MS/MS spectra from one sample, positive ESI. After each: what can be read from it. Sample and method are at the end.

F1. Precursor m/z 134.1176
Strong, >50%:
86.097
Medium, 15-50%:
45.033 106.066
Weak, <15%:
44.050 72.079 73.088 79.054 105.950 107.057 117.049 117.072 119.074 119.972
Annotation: Low-mass fragments fit 86.097 C5H12N+, 45.033 C2H5O+, 44.050 C2H6N+. Commonly read as 86.097 (leucine or isoleucine immonium), though other structures fit. Formula candidates: C6H16NO2+ (score 0.42, explains 49%). RT 1945 s.

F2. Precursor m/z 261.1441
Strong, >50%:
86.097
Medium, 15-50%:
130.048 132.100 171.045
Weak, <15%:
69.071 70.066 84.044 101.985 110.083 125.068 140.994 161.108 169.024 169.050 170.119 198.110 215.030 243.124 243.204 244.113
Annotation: Ion formula C11H21N2O5+; adduct and structure open. This scan alone may not settle the call. RT 2034 s.

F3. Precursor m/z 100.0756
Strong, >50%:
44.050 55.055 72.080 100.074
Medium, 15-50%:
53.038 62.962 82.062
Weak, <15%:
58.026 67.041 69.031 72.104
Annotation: C5H10NO+; most likely C5H9NO as [M+H]+. No structure assigned. This scan alone may not settle the call. RT 2071 s.
Assigned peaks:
- m/z 100.074 C5H10NO+ (precursor)
- m/z 72.080 C4H10N+ (loss of CO)
- m/z 55.055 C4H7+ (loss of CH3NO)
- m/z 53.038 C4H5+ (loss of CH5NO)
- m/z 44.050 C2H6N+ (loss of C3H4O)

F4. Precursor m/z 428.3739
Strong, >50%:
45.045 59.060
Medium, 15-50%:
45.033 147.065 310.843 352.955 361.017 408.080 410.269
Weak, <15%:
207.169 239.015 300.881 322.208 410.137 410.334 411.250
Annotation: Low-mass fragments fit 59.060 C2H7N2+, 45.033 C2H5O+. RT 2139 s.

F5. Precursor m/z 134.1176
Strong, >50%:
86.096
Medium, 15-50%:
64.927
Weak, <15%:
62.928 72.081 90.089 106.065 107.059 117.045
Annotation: Low-mass fragments fit 86.096 C5H12N+, 72.081 C4H10N+. Commonly read as 86.096 (leucine or isoleucine immonium), though other structures fit. Formula candidates: C6H16NO2+ (score 0.17, explains 41%). RT 2168 s.

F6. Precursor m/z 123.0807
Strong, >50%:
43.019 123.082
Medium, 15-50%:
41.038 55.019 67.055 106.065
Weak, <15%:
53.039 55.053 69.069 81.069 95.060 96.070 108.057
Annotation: C8H11O+; most likely C8H10O as [M+H]+. No structure assigned. RT 2176 s.
Assigned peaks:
- m/z 123.082 C8H11O+ (precursor)
- m/z 108.057 C7H8O+•
- m/z 81.069 C6H9+ (loss of C2H2O)
- m/z 69.069 C5H9+ (loss of C3H2O)
- m/z 67.055 C5H7+ (loss of C3H4O)
- m/z 55.019 C3H3O+ (loss of C5H8)
- m/z 43.019 C2H3O+ (loss of C6H8)
- m/z 41.038 C3H5+ (loss of C5H6O)
Structure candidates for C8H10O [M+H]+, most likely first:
- 2,3-dimethylphenol, Cc1cccc(O)c1C, p=0.04
- 4-Ethylphenol, CCc1ccc(O)cc1, p=0.04
- 2-Phenylethanol, OCCc1ccccc1, p=0.04
- 3,4-Xylenol, Cc1ccc(O)cc1C, p=0.03
- other, p=0.85

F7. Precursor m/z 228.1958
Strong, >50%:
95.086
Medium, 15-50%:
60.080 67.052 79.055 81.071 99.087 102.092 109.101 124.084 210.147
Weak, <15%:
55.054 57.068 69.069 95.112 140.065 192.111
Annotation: Ion formula C13H26NO2+; adduct and structure open. RT 2182 s.

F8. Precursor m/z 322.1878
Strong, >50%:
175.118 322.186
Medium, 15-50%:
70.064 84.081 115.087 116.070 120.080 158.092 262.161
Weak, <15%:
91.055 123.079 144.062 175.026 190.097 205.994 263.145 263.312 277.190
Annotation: [M+H]+ of C15H23N5O3; a weak lead is N=C(N)NCCCC(NC(=O)C(N)Cc1ccccc1)C(=O)O or something close to it. RT 2184 s.
Assigned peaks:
- m/z 322.186 C15H24N5O3+ (precursor)
- m/z 190.097 C10H12N3O+ (loss of C5H12N2O2)
- m/z 175.118 C6H15N4O2+ (loss of C9H9NO)
- m/z 158.092 C6H12N3O2+ (loss of C9H12N2O)
- m/z 123.079 C6H9N3+•
- m/z 120.080 C8H10N+
- m/z 116.070 C5H10NO2+
- m/z 115.087 C5H11N2O+
- m/z 91.055 C7H7+
- m/z 84.081 C5H10N+
- m/z 70.064 C4H8N+
Structure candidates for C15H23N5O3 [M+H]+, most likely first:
- N=C(N)NCCCC(NC(=O)C(N)Cc1ccccc1)C(=O)O, p=0.21
- other, p=0.79

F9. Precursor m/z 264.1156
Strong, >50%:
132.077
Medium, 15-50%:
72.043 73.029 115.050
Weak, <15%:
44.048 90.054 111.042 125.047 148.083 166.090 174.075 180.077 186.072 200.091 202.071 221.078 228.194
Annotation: Low-mass fragments fit 90.054 C3H8NO2+. RT 2195 s.

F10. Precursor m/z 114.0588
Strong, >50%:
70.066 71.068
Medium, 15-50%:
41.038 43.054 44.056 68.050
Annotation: No annotation. RT 2198 s.

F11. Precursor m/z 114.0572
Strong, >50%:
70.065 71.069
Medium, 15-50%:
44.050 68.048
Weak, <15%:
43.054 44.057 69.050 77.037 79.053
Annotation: Low-mass fragments fit 70.065 C4H8N+. Commonly read as 70.065 (proline immonium), though other structures fit. RT 2234 s.

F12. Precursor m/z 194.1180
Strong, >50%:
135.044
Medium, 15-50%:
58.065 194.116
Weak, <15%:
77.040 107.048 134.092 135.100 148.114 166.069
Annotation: Tentatively (4-carboxyphenyl)methyl-trimethylazanium, C[N+](C)(C)Cc1ccc(C(=O)O)cc1 (C11H16NO2, [M]+). RT 2245 s.
Assigned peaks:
- m/z 194.116 C11H16NO2+ (precursor)
- m/z 135.044 C8H7O2+ (loss of C3H9N)
- m/z 58.065 C3H8N+ (loss of C8H8O2)
Structure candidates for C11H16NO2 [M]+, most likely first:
- (4-carboxyphenyl)methyl-trimethylazanium, C[N+](C)(C)Cc1ccc(C(=O)O)cc1, p=0.57
- (3-carboxyphenyl)methyl-trimethylazanium, C[N+](C)(C)Cc1cccc(C(=O)O)c1, p=0.06
- other, p=0.37

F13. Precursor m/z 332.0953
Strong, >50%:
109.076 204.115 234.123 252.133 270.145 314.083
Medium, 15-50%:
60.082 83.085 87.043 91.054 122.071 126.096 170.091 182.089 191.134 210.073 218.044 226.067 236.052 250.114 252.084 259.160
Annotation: Ion formula probably C11H19NNaO9+. The call may need more than this one scan. Some main peaks are unassigned, so the spectrum may be mixed. RT 2248 s.

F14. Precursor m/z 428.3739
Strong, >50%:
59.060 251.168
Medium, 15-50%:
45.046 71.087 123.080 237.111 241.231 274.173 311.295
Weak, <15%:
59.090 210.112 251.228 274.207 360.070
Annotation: Low-mass fragments fit 123.080 C8H11O+, 59.060 C2H7N2+. RT 2310 s.

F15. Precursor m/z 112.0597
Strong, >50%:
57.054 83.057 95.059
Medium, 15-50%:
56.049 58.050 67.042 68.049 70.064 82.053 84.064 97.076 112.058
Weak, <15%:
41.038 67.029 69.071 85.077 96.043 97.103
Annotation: Losses from the precursor: CO to 84.064. Low-mass fragments fit 67.029 C3H3N2+. RT 2330 s.

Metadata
Source: Homo sapiens
Acquired on: 6545 Q-TOF LC/MS
Dose: 10 uL injection
Data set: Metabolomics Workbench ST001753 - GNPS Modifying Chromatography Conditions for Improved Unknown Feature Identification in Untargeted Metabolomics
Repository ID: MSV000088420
